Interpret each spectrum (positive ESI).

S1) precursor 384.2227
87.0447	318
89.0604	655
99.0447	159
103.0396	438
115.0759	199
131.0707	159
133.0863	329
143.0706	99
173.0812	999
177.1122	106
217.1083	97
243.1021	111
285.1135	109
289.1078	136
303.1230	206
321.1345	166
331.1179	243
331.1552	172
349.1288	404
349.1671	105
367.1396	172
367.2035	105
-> Likely formula C16H30O9 ([M+NH4]+, ion C16H34NO9+). Retention time: 3.3 min.
Peak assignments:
  177.1122 C8H17O4+
  173.0812 C8H13O4+
  143.0706 C7H11O3+
  133.0863 C6H13O3+
  131.0707 C6H11O3+
  115.0759 C6H11O2+
  103.0396 C4H7O3+
  99.0447 C5H7O2+
  89.0604 C4H9O2+
  87.0447 C4H7O2+

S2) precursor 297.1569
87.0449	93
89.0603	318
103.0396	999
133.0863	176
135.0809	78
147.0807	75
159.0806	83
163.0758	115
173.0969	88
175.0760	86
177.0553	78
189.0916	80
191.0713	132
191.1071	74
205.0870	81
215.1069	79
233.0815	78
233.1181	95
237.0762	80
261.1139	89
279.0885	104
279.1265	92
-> Small ions: 103.0396 C4H7O3+, 89.0603 C4H9O2+, 87.0449 C4H7O2+. Commonly read as 89.0603 (polyethylene glycol unit), though other structures fit. Retention time: 2.7 min.

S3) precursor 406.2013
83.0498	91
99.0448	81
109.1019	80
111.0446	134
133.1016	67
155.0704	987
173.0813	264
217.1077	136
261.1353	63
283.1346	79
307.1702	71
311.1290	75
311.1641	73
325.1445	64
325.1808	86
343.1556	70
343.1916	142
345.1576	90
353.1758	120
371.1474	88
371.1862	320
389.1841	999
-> Small ions: 133.1016 C10H13+, 109.1019 C8H13+, 99.0448 C5H7O2+, 83.0498 C5H7O+. Retention time: 4.5 min.

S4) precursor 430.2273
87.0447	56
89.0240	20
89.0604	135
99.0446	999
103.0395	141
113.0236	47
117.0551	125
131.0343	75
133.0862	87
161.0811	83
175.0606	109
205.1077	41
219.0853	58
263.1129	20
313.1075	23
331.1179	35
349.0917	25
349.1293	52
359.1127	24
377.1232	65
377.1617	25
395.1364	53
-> Likely formula C17H32O11 ([M+NH4]+, ion C17H36NO11+). Retention time: 3.1 min.
Peak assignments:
  205.1077 C9H17O5+
  175.0606 C7H11O5+
  161.0811 C7H13O4+
  133.0862 C6H13O3+
  131.0343 C5H7O4+
  117.0551 C5H9O3+
  113.0236 C5H5O3+
  103.0395 C4H7O3+
  99.0446 C5H7O2+
  89.0604 C4H9O2+
  87.0447 C4H7O2+

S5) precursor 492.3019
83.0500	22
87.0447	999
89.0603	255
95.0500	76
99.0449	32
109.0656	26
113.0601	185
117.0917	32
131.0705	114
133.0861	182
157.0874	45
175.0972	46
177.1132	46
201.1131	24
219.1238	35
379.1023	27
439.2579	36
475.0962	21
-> [M+NH4]+ of C20H42O12; a weak lead is OCCOCCOCCOCCOCCOOCCOCCOCCOCCOCCO or something close to it. Likely class: Organooxygen compounds. Retention time: 3.0 min.
Possible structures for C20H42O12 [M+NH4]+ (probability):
  OCCOCCOCCOCCOCCOOCCOCCOCCOCCOCCO: 0.20
  something else: 0.80
Peak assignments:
  177.1132 C8H17O4+
  175.0972 C8H15O4+
  157.0874 C8H13O3+
  133.0861 C6H13O3+
  131.0705 C6H11O3+
  113.0601 C6H9O2+
  95.0500 C6H7O+
  89.0603 C4H9O2+
  87.0447 C4H7O2+

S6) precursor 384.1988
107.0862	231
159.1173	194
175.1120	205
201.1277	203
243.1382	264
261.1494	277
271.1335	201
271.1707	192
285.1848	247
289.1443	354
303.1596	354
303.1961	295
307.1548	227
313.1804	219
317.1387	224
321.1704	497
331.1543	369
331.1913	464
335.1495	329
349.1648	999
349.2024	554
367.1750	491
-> Losses from the precursor: NH3 to 367.1750. Small ions: 159.1173 C12H15+, 107.0862 C8H11+. Retention time: 4.4 min.

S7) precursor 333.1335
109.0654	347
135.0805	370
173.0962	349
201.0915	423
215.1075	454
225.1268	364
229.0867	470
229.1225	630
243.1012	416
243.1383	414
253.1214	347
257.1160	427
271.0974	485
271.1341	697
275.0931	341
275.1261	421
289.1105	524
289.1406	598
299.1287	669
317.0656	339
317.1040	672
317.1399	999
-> Best ion formula, uncertain: C18H21O6+. Retention time: 3.5 min.
Peak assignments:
  317.1040 C17H17O6+ (loss of CH4)
  275.0931 C15H15O5+ (loss of C3H6O)
  271.1341 C17H19O3+ (loss of CH2O3)
  271.0974 C16H15O4+ (loss of C2H6O2)
  243.1383 C16H19O2+ (loss of C2H2O4)
  229.1225 C15H17O2+
  229.0867 C14H13O3+
  215.1075 C14H15O2+
  201.0915 C13H13O2+
  173.0962 C12H13O+
  135.0805 C9H11O+
  109.0654 C7H9O+

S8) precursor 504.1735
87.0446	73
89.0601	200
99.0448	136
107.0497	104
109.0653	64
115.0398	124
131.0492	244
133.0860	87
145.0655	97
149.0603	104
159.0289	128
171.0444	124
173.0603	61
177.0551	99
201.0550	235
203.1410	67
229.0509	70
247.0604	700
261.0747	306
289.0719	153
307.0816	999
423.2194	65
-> Small ions: 115.0398 C5H7O3+, 107.0497 C7H7O+, 99.0448 C5H7O2+, 89.0601 C4H9O2+, 87.0446 C4H7O2+. Commonly read as 89.0601 (polyethylene glycol unit), though other structures fit. Retention time: 3.0 min.

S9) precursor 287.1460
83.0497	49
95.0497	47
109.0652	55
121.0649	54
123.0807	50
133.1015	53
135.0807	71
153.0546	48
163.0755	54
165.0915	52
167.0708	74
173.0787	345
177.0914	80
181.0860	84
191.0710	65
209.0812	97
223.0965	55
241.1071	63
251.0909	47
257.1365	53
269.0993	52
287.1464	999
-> Losses from the precursor: CH2O to 257.1365. Small ions: 133.1015 C10H13+, 95.0497 C6H7O+, 83.0497 C5H7O+. Retention time: 3.1 min.

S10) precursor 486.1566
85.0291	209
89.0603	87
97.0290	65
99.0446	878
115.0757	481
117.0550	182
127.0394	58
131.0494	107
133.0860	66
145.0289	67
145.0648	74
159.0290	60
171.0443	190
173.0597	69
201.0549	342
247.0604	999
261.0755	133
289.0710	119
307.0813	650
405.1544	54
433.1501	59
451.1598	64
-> Small ions: 117.0550 C5H9O3+, 99.0446 C5H7O2+, 97.0290 C5H5O2+, 89.0603 C4H9O2+, 85.0291 C4H5O2+. Formula candidates: C28H24NO7+, score 0.23; C23H29NNaO7S+, score 0.10. Retention time: 3.5 min.

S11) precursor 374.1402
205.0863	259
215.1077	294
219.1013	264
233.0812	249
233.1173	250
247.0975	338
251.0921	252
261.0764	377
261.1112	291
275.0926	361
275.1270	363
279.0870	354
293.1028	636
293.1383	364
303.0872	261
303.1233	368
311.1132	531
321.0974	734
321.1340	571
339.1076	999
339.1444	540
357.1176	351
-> Probably not a sample metabolite as such: calcium adduct ion, CaC16H29NO4Cl+. Retention time: 3.1 min.

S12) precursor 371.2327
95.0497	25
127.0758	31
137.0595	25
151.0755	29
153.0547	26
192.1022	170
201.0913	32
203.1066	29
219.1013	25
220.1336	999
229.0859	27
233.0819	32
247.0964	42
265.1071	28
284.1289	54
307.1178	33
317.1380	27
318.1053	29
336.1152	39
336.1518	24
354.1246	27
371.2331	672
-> Best ion formula, uncertain: C22H31N2O3+. Retention time: 3.2 min.
Peak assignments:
  371.2331 C22H31N2O3+ precursor
  284.1289 C17H18NO3+ (loss of C5H13N)
  220.1336 C13H18NO2+
  192.1022 C11H14NO2+

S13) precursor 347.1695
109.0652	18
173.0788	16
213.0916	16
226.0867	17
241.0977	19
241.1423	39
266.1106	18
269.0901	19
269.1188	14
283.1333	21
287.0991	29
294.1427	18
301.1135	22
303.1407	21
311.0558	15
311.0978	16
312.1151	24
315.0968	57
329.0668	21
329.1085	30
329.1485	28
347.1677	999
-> Unassigned. Retention time: 3.2 min.

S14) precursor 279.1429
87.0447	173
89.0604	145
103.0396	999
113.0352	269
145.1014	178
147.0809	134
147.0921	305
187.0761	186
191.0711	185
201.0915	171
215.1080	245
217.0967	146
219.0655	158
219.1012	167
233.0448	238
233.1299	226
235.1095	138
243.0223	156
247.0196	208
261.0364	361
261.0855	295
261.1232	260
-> Small ions: 145.1014 C11H13+, 113.0352 C4H5N2O2+, 103.0396 C4H7O3+, 89.0604 C4H9O2+, 87.0447 C4H7O2+. Retention time: 2.7 min.

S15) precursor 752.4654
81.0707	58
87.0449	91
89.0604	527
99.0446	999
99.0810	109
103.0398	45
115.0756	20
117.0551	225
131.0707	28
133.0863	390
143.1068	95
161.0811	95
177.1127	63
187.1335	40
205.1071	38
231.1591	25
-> Likely formula C33H66O17 ([M+NH4]+, ion C33H70NO17+). Retention time: 3.8 min.
Peak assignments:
  187.1335 C10H19O3+
  177.1127 C8H17O4+
  161.0811 C7H13O4+
  143.1068 C8H15O2+
  133.0863 C6H13O3+
  117.0551 C5H9O3+
  103.0398 C4H7O3+
  99.0810 C6H11O+
  99.0446 C5H7O2+
  89.0604 C4H9O2+
  87.0449 C4H7O2+
  81.0707 C6H9+

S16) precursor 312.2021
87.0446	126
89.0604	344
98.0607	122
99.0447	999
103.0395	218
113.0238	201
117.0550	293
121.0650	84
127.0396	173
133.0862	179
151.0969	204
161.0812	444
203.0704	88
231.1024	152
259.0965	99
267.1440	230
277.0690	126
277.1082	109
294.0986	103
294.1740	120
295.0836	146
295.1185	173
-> Best ion formula, uncertain: C13H30NO7+. Another ion of the same compound would help confirm this. Retention time: 2.6 min.
Peak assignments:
  267.1440 C11H23O7+ (loss of C2H7N)
  161.0812 C7H13O4+
  151.0969 C6H15O4+
  133.0862 C6H13O3+
  127.0396 C6H7O3+
  121.0650 C8H9O+
  117.0550 C5H9O3+
  113.0238 C5H5O3+
  103.0395 C4H7O3+
  99.0447 C5H7O2+
  98.0607 C5H8NO+
  89.0604 C4H9O2+
  87.0446 C4H7O2+

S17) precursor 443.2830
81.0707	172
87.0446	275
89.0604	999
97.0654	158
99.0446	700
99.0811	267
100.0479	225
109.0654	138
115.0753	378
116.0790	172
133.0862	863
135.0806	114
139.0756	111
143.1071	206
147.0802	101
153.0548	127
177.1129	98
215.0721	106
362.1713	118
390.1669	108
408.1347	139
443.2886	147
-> Likely formula C20H42O10 ([M+H]+, ion C20H43O10+). Likely class: Organooxygen compounds. A better scan would help confirm this. Retention time: 3.4 min.
Possible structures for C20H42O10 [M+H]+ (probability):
  CCC(CO)(COCCOCCOCCO)COCCOCCOCCOCCO (in silico): 0.07
  CCC(COCCOCCO)(COCCOCCO)COCCOCCOCCO: 0.05
  CCC(O)COCCOCCOCCOCCOCCOCCOCCOCCO: 0.03
  OCCOCCOCCOCCOCCCCC(O)COCCOCCOCCO (in silico): 0.03
  something else: 0.82
Peak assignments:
  443.2886 C20H43O10+ precursor
  177.1129 C8H17O4+
  153.0548 C8H9O3+
  147.0802 C10H11O+
  143.1071 C8H15O2+
  139.0756 C8H11O2+
  135.0806 C9H11O+
  133.0862 C6H13O3+
  115.0753 C6H11O2+
  109.0654 C7H9O+
  99.0811 C6H11O+
  99.0446 C5H7O2+
  97.0654 C6H9O+
  89.0604 C4H9O2+
  87.0446 C4H7O2+
  81.0707 C6H9+

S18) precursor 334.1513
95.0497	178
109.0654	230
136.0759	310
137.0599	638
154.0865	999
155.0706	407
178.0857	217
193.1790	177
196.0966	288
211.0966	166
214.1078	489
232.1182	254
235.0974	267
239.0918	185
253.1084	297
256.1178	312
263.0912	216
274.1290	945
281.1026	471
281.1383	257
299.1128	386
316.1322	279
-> Best ion formula, uncertain: C14H24NO8+. Another ion of the same compound would help confirm this. Retention time: 3.0 min.
Peak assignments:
  299.1128 C14H19O7+ (loss of H2O + NH3)
  281.1026 C14H17O6+ (loss of 2 H2O + NH3)
  274.1290 C12H20NO6+ (loss of C2H4O2)
  263.0912 C14H15O5+ (loss of H9NO3)
  256.1178 C12H18NO5+ (loss of C2H6O3)
  253.1084 C13H17O5+ (loss of CH7NO3)
  239.0918 C12H15O5+ (loss of C2H9NO3)
  235.0974 C13H15O4+ (loss of CH9NO4)
  232.1182 C10H18NO5+
  214.1078 C10H16NO4+
  211.0966 C11H15O4+
  196.0966 C10H14NO3+
  155.0706 C8H11O3+
  154.0865 C8H12NO2+
  137.0599 C8H9O2+
  136.0759 C8H10NO+
  109.0654 C7H9O+
  95.0497 C6H7O+

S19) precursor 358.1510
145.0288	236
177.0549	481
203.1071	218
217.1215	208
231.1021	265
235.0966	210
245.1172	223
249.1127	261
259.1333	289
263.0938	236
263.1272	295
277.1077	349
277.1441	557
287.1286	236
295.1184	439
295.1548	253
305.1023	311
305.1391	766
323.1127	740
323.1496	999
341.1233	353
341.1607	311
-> Likely formula C16H20O8 ([M+NH4]+, ion C16H24NO8+). Retention time: 3.6 min.
Peak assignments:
  341.1233 C16H21O8+ (loss of NH3)
  323.1127 C16H19O7+ (loss of H2O + NH3)
  305.1023 C16H17O6+ (loss of 2 H2O + NH3)
  295.1184 C15H19O6+ (loss of CH5NO2)
  277.1077 C15H17O5+ (loss of CH7NO3)
  263.0938 C14H15O5+ (loss of C2H9NO3)
  249.1127 C14H17O4+
  245.1172 C15H17O3+
  235.0966 C13H15O4+
  231.1021 C14H15O3+
  203.1071 C13H15O2+
  177.0549 C10H9O3+
  145.0288 C9H5O2+

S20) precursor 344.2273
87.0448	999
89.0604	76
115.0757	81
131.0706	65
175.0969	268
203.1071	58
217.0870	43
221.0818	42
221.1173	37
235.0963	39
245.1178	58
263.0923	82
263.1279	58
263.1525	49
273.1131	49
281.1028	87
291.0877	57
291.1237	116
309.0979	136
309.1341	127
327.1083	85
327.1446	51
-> Best ion formula, uncertain: C14H34NO8+. Another ion of the same compound would help confirm this. Retention time: 3.1 min.
Peak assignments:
  175.0969 C8H15O4+
  131.0706 C6H11O3+
  115.0757 C6H11O2+
  89.0604 C4H9O2+
  87.0448 C4H7O2+

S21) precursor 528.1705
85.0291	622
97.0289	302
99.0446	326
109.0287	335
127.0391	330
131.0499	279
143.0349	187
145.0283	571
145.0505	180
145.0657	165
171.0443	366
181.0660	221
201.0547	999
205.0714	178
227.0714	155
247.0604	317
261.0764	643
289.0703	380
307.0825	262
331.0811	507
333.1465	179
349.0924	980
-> Best ion formula, uncertain: C23H30NO13+. Retention time: 3.8 min.
Peak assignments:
  349.0924 C17H17O8+
  331.0811 C17H15O7+
  307.0825 C15H15O7+
  289.0703 C15H13O6+
  261.0764 C14H13O5+
  247.0604 C13H11O5+
  227.0714 C14H11O3+
  205.0714 C8H13O6+
  201.0547 C12H9O3+
  181.0660 C13H9O+
  171.0443 C11H7O2+
  145.0657 C10H9O+
  145.0505 C6H9O4+
  145.0283 C9H5O2+
  143.0349 C6H7O4+
  131.0499 C9H7O+
  127.0391 C6H7O3+
  109.0287 C6H5O2+
  99.0446 C5H7O2+
  97.0289 C5H5O2+
  85.0291 C4H5O2+

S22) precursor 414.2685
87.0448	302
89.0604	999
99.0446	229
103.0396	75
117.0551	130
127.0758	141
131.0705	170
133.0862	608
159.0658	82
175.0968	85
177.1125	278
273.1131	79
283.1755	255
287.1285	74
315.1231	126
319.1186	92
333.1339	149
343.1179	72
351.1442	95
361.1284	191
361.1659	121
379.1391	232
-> Likely formula C18H36O9 ([M+NH4]+, ion C18H40NO9+). Retention time: 3.4 min.
Possible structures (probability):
  C=COCCOCCOCCOCCOCCOCCOCCOCCO as [M+NH4]+: 0.13
  NCCOCCOCCOCCOCCOCCOCCOCCOCCO as [M+H]+: 0.08
  something else: 0.79
Peak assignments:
  283.1755 C12H27O7+
  177.1125 C8H17O4+
  175.0968 C8H15O4+
  159.0658 C7H11O4+
  133.0862 C6H13O3+
  131.0705 C6H11O3+
  127.0758 C7H11O2+
  117.0551 C5H9O3+
  103.0396 C4H7O3+
  99.0446 C5H7O2+
  89.0604 C4H9O2+
  87.0448 C4H7O2+

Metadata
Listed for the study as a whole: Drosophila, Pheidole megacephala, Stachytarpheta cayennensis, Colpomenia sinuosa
MS platform: Q Exactive
Sample metadata: material: seawater dissolved organic matter; extract: methanol (100%); latitude and longitude as deposited: 21.59 N, 157.96 W; method: C18 reverse phase, positive mode, Q Exactive
Title: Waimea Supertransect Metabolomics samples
